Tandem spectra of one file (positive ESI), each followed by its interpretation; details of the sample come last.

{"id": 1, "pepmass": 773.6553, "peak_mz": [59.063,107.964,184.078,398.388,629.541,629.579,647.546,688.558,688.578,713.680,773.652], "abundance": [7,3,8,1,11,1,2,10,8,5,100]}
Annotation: C44H90N2O6P+; most likely C44H89N2O6P as [M+H]+. No structure assigned. Elutes at 9.4 min.

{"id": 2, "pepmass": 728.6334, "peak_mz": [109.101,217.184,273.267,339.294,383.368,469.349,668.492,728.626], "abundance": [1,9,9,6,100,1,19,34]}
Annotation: Ranked ion formulas (unconfirmed): C50H82NO2+ 0.39. Elutes at 10.6 min.

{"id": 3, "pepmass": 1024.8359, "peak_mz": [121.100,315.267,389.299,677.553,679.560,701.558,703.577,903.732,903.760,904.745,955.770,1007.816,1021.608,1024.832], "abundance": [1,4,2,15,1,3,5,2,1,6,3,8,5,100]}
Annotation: Tentative composition C67H110NO6+. Confidence 0.73. Elutes at 10.4 min.

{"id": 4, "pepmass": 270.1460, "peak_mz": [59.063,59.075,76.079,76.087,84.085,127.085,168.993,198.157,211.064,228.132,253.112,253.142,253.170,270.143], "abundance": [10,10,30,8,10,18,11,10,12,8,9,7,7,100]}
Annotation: Small ions: 76.087 C2H10N3+. Elutes at 13.7 min.

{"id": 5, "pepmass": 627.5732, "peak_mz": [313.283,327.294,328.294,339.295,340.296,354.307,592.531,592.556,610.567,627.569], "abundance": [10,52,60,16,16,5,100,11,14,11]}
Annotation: Tentative composition C38H76NO5+. The selected precursor is its M+1 isotope peak. Confidence 0.56. Elutes at 8.2 min.

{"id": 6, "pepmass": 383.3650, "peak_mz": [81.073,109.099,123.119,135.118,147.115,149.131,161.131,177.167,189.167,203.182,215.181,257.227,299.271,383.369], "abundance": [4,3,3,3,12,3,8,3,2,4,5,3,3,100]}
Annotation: Small ions: 135.118 C10H15+. Elutes at 8.7 min.

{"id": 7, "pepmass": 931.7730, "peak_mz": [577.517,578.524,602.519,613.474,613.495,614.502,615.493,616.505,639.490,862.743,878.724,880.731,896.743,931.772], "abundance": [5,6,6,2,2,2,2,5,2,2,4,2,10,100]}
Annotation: Tentative composition C59H104NaO6+. Elutes at 8.8 min.

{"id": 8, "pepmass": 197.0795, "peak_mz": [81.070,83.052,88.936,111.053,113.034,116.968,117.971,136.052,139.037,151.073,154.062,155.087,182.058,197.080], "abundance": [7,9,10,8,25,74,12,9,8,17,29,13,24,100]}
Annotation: Small ions: 81.070 C6H9+. Elutes at 9.5 min.

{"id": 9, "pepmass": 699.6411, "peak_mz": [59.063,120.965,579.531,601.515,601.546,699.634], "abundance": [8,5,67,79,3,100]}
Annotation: Likely inorganic or metal-containing ion. Confidence 0.80. Elutes at 9.7 min.

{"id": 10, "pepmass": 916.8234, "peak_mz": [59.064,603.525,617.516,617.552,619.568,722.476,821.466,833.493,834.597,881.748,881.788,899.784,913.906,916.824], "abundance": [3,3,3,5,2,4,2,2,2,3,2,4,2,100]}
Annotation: Precursor loses H2O + NH3 to 881.788. Tentative composition C58H108NO6+. The selected precursor is its M+2 isotope peak. Elutes at 11.7 min.

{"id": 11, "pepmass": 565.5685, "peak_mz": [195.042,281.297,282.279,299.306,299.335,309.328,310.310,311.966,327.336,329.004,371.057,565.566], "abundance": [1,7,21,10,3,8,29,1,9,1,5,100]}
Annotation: [M+H]+ of C36H72N2O2; probably N-[2-(hexadecanoylamino)ethyl]octadecanamide, CCCCCCCCCCCCCCCCCC(=O)NCCNC(=O)CCCCCCCCCCCCCCC or a near isomer. Confidence 0.72. Elutes at 7.7 min.
Chance of each structure for C36H72N2O2 [M+H]+: N-[2-(hexadecanoylamino)ethyl]octadecanamide, CCCCCCCCCCCCCCCCCC(=O)NCCNC(=O)CCCCCCCCCCCCCCC, p=0.72; none of these, p=0.28

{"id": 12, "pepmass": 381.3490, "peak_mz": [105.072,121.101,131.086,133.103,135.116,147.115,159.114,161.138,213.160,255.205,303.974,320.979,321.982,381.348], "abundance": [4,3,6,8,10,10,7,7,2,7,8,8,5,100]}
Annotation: Small ions: 135.116 C10H15+, 131.086 C10H11+, 121.101 C9H13+. Elutes at 9.4 min.

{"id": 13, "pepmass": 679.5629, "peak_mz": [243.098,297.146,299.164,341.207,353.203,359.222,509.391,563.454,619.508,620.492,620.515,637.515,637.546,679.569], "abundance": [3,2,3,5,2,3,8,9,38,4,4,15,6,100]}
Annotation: Precursor loses C3H6 to 637.515, C3H9N to 620.492. Ranked ion formulas (unconfirmed): C40H75N2O6+ 0.13. Elutes at 9.1 min.

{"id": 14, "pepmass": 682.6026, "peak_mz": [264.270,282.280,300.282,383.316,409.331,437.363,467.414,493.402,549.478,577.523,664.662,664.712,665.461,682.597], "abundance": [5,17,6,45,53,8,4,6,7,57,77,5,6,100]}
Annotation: The ion is C41H80NO6+. Confidence 1.00. Elutes at 8.8 min.

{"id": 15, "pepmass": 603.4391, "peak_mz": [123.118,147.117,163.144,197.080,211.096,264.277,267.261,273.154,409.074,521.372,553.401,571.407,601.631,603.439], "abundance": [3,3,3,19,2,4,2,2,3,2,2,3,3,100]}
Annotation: Tentative composition C38H60NaO4+. Confidence 0.56. Elutes at 9.5 min.

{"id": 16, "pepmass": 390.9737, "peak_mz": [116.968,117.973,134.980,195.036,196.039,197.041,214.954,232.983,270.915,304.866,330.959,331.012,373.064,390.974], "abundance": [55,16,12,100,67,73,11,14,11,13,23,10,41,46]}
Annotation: Likely inorganic or metal-containing ion. Confidence 0.65. Elutes at 13.1 min.

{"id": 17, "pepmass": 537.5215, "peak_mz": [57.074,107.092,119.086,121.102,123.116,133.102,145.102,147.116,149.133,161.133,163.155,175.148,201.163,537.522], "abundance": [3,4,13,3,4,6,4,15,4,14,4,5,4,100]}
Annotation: Small ions: 161.133 C12H17+, 147.116 C11H15+, 119.086 C9H11+. Ranked ion formulas (unconfirmed): C35H69O3+ 0.24. Elutes at 10.8 min.

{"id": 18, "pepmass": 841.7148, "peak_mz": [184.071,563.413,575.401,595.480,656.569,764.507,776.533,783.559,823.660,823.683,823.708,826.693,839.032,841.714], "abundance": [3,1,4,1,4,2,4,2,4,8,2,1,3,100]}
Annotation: Probably SM 44:2;O2, C49H97N2O6P, as [M+H]+. Elutes at 10.0 min.

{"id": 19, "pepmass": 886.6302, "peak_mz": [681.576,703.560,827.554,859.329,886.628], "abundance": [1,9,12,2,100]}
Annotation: Precursor loses C3H9N to 827.554. C50H90NNaO8P+; most likely C50H90NO8P as [M+Na]+. No structure assigned. Confidence 0.87. Elutes at 7.5 min.

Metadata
Source given for the study: Homo sapiens/Rattus norvegicus
Method: QTOF positive mode
Study: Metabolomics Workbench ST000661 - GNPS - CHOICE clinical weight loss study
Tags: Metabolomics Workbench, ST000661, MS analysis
